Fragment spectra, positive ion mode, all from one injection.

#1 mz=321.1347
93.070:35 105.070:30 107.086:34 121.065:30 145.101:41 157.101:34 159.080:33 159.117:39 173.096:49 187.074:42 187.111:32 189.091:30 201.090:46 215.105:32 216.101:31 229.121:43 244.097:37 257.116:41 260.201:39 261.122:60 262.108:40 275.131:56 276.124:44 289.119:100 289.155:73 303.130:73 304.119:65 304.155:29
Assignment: Best ion formula, uncertain: C17H21O6+. A better scan would help confirm this. Eluted at 286 s.

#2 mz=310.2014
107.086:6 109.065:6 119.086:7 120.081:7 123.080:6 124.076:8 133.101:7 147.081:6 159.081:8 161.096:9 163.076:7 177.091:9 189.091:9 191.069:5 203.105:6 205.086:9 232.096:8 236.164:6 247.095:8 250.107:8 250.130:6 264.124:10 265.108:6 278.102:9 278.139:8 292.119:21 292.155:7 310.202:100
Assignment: C17H28NO4+; most likely C17H27NO4 as [M+H]+. No structure assigned. Eluted at 287 s.

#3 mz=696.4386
70.066:3 73.066:2 84.045:3 86.097:5 87.045:17[C4H7O2+] 89.060:100[C4H9O2+] 90.064:2 107.071:5[C4H11O3+] 116.071:2 120.081:2 126.055:2 131.071:4[C6H11O3+] 133.086:58 175.097:4 177.112:17[C8H17O4+] 221.139:2 679.412:3
Assignment: [M+NH4]+ of C30H62O16, probably HO-PEG15-OH, OCCOCCOCCOCCOCCOCCOCCOCCOCCOCCOCCOCCOCCOCCOCCO. Likely class: Organooxygen compounds. Eluted at 287 s.
Possible structures for C30H62O16 [M+NH4]+ (probability): HO-PEG15-OH, OCCOCCOCCOCCOCCOCCOCCOCCOCCOCCOCCOCCOCCOCCOCCO, p=87%; not listed, p=13%

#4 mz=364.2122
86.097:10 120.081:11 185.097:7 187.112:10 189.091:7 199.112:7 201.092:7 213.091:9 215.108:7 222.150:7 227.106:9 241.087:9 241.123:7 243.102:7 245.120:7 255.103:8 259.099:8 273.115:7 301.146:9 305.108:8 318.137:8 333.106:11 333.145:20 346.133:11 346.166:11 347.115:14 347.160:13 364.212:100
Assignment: Probably not a sample metabolite as such: calcium adduct ion, CaC14H34N3O5+. Eluted at 287 s.

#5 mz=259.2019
69.071:4 86.097:100[C5H12N+] 87.100:4 95.061:4[C5H7N2+] 111.056:3 142.032:4 146.118:27[C7H16NO2+] 200.049:8 227.118:3 259.202:2[precursor]
Assignment: [M+H]+ of C13H26N2O3; a weak lead is Leu-leu-ome, COC(=O)C(CC(C)C)NC(=O)C(N)CC(C)C or something close to it. Eluted at 288 s.
Possible structures for C13H26N2O3 [M+H]+ (probability): Leu-leu-ome, COC(=O)C(CC(C)C)NC(=O)C(N)CC(C)C, p=51%; not listed, p=49%

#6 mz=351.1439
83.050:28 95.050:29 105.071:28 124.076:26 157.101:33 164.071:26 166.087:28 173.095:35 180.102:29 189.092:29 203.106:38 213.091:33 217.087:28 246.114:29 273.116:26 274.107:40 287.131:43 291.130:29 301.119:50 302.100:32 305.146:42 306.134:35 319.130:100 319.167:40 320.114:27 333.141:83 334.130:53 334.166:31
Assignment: Neutral losses: C6H10O5 to 189.092. Low-mass fragments fit 124.076 C7H10NO+, 105.071 C8H9+, 95.050 C6H7O+. Eluted at 289 s.

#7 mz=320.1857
107.086:5[C8H11+] 123.081:4 133.101:5 143.086:5[C11H11+] 145.101:5[C11H13+] 157.101:5[C12H13+] 159.080:4[C11H11O+] 173.096:7[C12H13O+] 175.076:4[C11H11O2+] 187.112:5[C13H15O+] 199.112:4[C14H15O+] 201.090:6 215.105:6 229.087:4 260.129:4[C15H18NO3+ loss of C3H8O] 260.201:12 261.122:6 278.212:4 287.139:6 288.124:14 288.160:5[C17H22NO3+ loss of CH4O] 288.196:6 289.119:9 289.154:24 302.141:6 302.206:5 303.130:8 320.185:100[precursor]
Assignment: Best ion formula, uncertain: C18H26NO4+. Eluted at 289 s.

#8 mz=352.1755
109.065:30[C7H9O+] 121.065:22[C8H9O+] 131.086:25[C10H11+] 157.101:22[C12H13+] 161.096:26[C11H13O+] 173.096:21[C12H13O+] 177.091:23[C11H13O2+] 187.112:22[C13H15O+] 189.091:24[C12H13O2+] 203.106:27 229.086:23 243.101:25 245.118:22[C15H17O3+] 246.114:23[C14H16NO3+] 274.108:27[C15H16NO4+ loss of C3H10O2] 288.124:25[C16H18NO4+ loss of C2H8O2] 289.108:26[C16H17O5+ loss of C2H9NO] 292.119:28[C15H18NO5+ loss of C3H8O] 306.134:30[C16H20NO5+ loss of C2H6O] 319.127:24 320.115:32 321.107:31 321.144:28 334.128:41 334.166:26[C18H24NO5+ loss of H2O] 335.111:26 335.163:33 352.176:100[precursor]
Assignment: Best ion formula, uncertain: C18H26NO6+. Eluted at 290 s.

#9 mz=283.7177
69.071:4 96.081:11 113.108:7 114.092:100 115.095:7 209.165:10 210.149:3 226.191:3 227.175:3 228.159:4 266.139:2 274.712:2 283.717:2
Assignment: No confident match or formula. Eluted at 290 s.

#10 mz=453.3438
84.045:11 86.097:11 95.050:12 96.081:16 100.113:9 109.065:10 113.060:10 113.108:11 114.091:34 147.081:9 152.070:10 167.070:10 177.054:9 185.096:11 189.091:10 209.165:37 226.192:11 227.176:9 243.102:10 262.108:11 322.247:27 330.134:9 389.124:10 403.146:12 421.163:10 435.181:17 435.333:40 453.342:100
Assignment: Low-mass fragments fit 114.091 C6H12NO+, 113.108 C6H13N2+, 113.060 C6H9O2+, 109.065 C7H9O+, 100.113 C6H14N+, 96.081 C6H10N+, 95.050 C6H7O+, 86.097 C5H12N+, 84.045 C4H6NO+. Possible markers: 86.097 (leucine or isoleucine immonium), 84.045 (glutamate or glutamine fragment). Eluted at 291 s.

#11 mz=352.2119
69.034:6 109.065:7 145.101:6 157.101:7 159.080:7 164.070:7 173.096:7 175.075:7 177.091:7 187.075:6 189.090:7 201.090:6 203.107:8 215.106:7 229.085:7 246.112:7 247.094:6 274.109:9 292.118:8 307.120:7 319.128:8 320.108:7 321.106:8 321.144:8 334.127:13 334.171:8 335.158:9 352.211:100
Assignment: Best ion formula, uncertain: C19H30NO5+. Eluted at 291 s.

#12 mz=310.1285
83.050:31[C5H7O+] 109.065:37[C7H9O+] 119.086:46[C9H11+] 120.081:63[C8H10N+] 124.076:32[C7H10NO+] 133.101:39 161.096:44[C11H13O+] 163.076:34[C10H11O2+] 177.091:40[C11H13O2+] 203.107:35[C13H15O2+] 204.102:34[C12H14NO2+] 205.086:46[C12H13O3+] 218.082:35[C12H12NO3+ loss of C3H8O3] 218.119:30[C13H16NO2+ loss of C2H4O4] 219.102:33[C13H15O3+ loss of C2H5NO3] 232.097:49[C13H14NO3+ loss of C2H6O3] 236.165:30 246.112:38 250.106:45 250.130:36 264.124:50[C14H18NO4+ loss of CH2O2] 277.119:36 278.102:69[C14H16NO5+ loss of CH4O] 278.135:65 292.119:100[C15H18NO5+ loss of H2O] 292.154:35 293.104:30 310.127:43[precursor]
Assignment: C15H20NO6+; most likely C15H19NO6 as [M+H]+. No structure assigned. Eluted at 291 s.

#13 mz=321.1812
93.070:4[C7H9+] 105.070:4[C8H9+] 107.086:4[C8H11+] 119.086:4[C9H11+] 131.086:4[C10H11+] 143.086:4[C11H11+] 145.101:5[C11H13+] 157.101:5[C12H13+] 159.081:4[C11H11O+] 173.096:6[C12H13O+] 187.111:5 201.090:7 203.106:4 215.106:4 243.103:4[C15H15O3+ loss of C2H10N2O] 244.096:4 257.118:5[C16H17O3+ loss of CH8N2O] 261.121:6 261.163:4 262.107:4 275.130:6 276.124:5[C15H18NO4+ loss of C2H7N] 289.119:11 289.155:48[C16H21N2O3+ loss of CH4O] 303.127:8 304.119:8 304.155:5[C17H22NO4+ loss of NH3] 321.182:100[precursor]
Assignment: Best ion formula, uncertain: C17H25N2O4+. A better scan would help confirm this. Eluted at 292 s.

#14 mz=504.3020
59.050:27[C3H7O+] 69.034:3 70.066:4 73.029:3 86.097:6 87.045:5[C4H7O2+] 89.060:40[C4H9O2+] 93.070:3 95.050:5[C6H7O+] 99.045:4 109.065:3 111.044:3 113.060:3 117.055:100[C5H9O3+] 118.058:3 133.086:23 135.081:4 137.060:3 138.055:3 161.081:8[C7H13O4+] 167.071:3 173.097:3 177.113:6[C8H17O4+] 191.071:3 213.091:3 229.087:3 255.103:3 487.165:5
Assignment: [M+NH4]+ of C21H42O12, probably COC(=O)COCCOCCOCCOCCOCCOCCOCCOCCOCCO. Likely class: Carboxylic acids and derivatives. Eluted at 292 s.
Possible structures for C21H42O12 [M+NH4]+ (probability): COC(=O)COCCOCCOCCOCCOCCOCCOCCOCCOCCO, p=75%; not listed, p=25%

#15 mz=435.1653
69.034:22[C4H5O+] 83.050:28[C5H7O+] 93.071:24[C7H9+] 95.050:30[C6H7O+] 99.045:20[C5H7O2+] 109.065:31[C7H9O+] 119.086:22[C9H11+] 124.076:33 137.060:22[C8H9O2+] 149.060:21[C9H9O2+] 175.075:22[C11H11O2+] 199.111:23[C14H15O+] 201.091:26[C13H13O2+] 211.111:21 217.086:26[C13H13O3+] 251.106:20 269.118:20[C17H17O3+] 283.133:22[C18H19O3+] 315.126:20 343.123:22 357.137:27 372.145:22 389.165:28 399.148:26 403.149:36 417.164:65 418.152:44 435.165:100[precursor]
Assignment: C22H27O9+; most likely C22H26O9 as [M+H]+. No structure assigned. Eluted at 294 s.

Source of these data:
Listed for the study as a whole: Synechococcus, environmental samples
Mass spectrometer: Q Exactive
Method: Pos mode, MS2
Project: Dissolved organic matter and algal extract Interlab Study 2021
